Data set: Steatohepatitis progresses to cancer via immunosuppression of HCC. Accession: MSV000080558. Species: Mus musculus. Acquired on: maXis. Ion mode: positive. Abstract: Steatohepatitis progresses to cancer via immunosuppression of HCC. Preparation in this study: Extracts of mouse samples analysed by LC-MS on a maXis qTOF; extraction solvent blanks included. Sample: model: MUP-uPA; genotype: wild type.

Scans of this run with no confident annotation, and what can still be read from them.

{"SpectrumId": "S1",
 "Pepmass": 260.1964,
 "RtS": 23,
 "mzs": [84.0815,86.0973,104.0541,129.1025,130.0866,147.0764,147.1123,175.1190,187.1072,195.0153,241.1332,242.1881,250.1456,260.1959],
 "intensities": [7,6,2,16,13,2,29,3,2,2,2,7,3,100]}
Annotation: C12H26N3O3+; most likely C12H25N3O3 as [M+H]+. No structure assigned. Class: Carboxylic acids and derivatives.
Chance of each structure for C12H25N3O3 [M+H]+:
- isoleucyl-lysine, CCC(C)C(N)C(=O)NC(CCCCN)C(=O)O, p=0.20
- leucyllysine, CC(C)CC(N)C(=O)NC(CCCCN)C(=O)O, p=0.12
- other, p=0.68

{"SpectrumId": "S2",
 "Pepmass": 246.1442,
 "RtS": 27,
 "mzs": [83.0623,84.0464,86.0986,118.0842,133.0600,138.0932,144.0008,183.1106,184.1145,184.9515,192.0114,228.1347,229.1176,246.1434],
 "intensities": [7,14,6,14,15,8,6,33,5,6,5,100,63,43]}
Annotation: Mass differences fit NH3 to 229.1176, H2O to 228.1347. C10H20N3O4+; most likely C10H19N3O4 as [M+H]+. No structure assigned. This scan alone may not settle the call.

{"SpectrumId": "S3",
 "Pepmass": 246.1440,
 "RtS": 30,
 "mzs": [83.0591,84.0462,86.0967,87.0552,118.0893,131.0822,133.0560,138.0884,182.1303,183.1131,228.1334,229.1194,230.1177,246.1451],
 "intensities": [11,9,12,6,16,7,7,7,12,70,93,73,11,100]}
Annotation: Mass differences fit H2O to 228.1334. C10H20N3O4+; most likely C10H19N3O4 as [M+H]+. No structure assigned. Class: Carboxylic acids and derivatives. This scan alone may not settle the call.

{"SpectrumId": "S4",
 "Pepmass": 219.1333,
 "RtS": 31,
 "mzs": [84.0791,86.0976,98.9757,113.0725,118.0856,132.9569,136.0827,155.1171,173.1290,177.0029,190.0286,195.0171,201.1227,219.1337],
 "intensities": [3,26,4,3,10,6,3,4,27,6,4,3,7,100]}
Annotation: Mass differences fit H2O to 201.1227, CH2O2 to 173.1290, CH2O2 + H2O to 155.1171. C9H19N2O4+; most likely C9H18N2O4 as [M+H]+. No structure assigned.

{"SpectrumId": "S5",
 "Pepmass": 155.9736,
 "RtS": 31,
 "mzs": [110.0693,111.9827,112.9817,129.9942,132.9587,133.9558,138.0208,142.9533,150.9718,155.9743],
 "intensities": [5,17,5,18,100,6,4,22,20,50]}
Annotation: Reads as inorganic or metal-containing ion.

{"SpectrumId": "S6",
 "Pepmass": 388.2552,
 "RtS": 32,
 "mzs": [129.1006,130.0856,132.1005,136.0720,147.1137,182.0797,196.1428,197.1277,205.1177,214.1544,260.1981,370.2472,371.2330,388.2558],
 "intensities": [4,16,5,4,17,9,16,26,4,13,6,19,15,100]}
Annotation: Fragment formulas: 214.1544 C10H20N3O2+, 205.1177 C8H17N2O4+, 197.1277 C10H17N2O2+, 130.0856 C6H12NO2+. [M+H]+ of C17H33N5O5; a weak lead is glutaminylleucyllysine, CC(C)CC(NC(=O)C(N)CCC(N)=O)C(=O)NC(CCCCN)C(=O)O or something close to it.
Chance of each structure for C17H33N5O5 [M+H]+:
- glutaminylleucyllysine, CC(C)CC(NC(=O)C(N)CCC(N)=O)C(=O)NC(CCCCN)C(=O)O, p=0.22
- glutaminylisoleucyllysine, CCC(C)C(NC(=O)C(N)CCC(N)=O)C(=O)NC(CCCCN)C(=O)O, p=0.13
- leucylglutaminyllysine, CC(C)CC(N)C(=O)NC(CCC(N)=O)C(=O)NC(CCCCN)C(=O)O, p=0.06
- other, p=0.59

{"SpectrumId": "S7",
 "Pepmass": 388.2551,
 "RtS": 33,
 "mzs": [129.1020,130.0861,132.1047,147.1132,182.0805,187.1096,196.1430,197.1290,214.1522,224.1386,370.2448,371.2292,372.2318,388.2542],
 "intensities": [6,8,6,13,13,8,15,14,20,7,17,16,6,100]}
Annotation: Mass differences fit NH3 to 371.2292, H2O to 370.2448. Peaks explained: 371.2292 C17H31N4O5+, 370.2448 C17H32N5O4+, 197.1290 C10H17N2O2+, 196.1430 C10H18N3O+, 182.0805 C9H12NO3+, 147.1132 C6H15N2O2+. Ion formula C17H34N5O5+; adduct and structure open. Class: Polypeptides.

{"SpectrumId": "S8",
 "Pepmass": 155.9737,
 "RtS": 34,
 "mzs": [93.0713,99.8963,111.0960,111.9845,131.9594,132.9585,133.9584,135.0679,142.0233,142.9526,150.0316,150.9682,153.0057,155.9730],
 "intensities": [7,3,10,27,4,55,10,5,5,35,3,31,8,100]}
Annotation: Reads as inorganic or metal-containing ion.

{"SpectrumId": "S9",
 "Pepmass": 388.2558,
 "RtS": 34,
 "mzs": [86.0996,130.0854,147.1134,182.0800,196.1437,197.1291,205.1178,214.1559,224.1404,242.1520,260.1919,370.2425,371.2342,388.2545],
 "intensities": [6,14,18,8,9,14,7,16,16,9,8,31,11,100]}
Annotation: Assigned ions: 370.2425 C17H32N5O4+, 197.1291 C10H17N2O2+, 147.1134 C6H15N2O2+. C17H34N5O5+; most likely C17H33N5O5 as [M+H]+. No structure assigned.
Chance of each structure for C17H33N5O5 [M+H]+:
- glutaminylleucyllysine, CC(C)CC(NC(=O)C(N)CCC(N)=O)C(=O)NC(CCCCN)C(=O)O, p=0.16
- glutaminylisoleucyllysine, CCC(C)C(NC(=O)C(N)CCC(N)=O)C(=O)NC(CCCCN)C(=O)O, p=0.10
- other, p=0.74

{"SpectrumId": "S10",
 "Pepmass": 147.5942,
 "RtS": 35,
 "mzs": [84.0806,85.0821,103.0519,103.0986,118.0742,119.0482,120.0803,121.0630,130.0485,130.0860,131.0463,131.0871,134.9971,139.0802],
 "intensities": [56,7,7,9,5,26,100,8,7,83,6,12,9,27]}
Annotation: No formula scored well. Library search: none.

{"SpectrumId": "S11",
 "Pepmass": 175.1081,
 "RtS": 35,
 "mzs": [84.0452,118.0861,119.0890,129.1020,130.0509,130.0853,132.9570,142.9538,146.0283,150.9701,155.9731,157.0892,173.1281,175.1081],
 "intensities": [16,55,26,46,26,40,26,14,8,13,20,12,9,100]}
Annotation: Mass differences fit C2H7N to 130.0509, CH2O2 to 129.1020, C3H9NO2 to 84.0452. Main product ions: 130.0853 C6H12NO2+, 129.1020 C6H13N2O+, 118.0861 C5H12NO2+, 84.0452 C4H6NO+. C7H15N2O3+; most likely C7H14N2O3 as [M+H]+. No structure assigned.

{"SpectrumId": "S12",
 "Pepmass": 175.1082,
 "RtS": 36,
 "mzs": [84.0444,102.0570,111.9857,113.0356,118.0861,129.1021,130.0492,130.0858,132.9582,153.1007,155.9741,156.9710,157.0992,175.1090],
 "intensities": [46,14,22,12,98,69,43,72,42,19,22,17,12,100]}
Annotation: Mass differences fit CH3NO to 130.0858, CH2O2 to 129.1021, C3H9NO2 to 84.0444. Candidate ion formulas, none certain: C7H15N2O3+, score 0.58. If right, neutral C7H14N2O3, [M+H]+. Under C7H15N2O3+: fragment formulas: 130.0858 C6H12NO2+, 129.1021 C6H13N2O+, 118.0861 C5H12NO2+. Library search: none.

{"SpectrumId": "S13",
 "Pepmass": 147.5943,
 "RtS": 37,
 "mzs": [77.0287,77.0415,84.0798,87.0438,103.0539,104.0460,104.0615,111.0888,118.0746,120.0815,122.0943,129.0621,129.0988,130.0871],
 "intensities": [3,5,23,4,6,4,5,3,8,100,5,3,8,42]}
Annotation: No formula scored well. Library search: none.

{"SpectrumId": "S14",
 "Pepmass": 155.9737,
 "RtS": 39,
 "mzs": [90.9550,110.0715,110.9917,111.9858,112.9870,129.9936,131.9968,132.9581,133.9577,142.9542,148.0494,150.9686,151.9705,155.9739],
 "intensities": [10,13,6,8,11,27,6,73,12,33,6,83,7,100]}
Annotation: Reads as inorganic or metal-containing ion.

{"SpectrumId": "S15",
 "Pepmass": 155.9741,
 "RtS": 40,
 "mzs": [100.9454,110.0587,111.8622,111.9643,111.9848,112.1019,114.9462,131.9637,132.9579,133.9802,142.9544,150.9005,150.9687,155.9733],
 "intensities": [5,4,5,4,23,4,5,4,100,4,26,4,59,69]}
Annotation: Reads as inorganic or metal-containing ion.
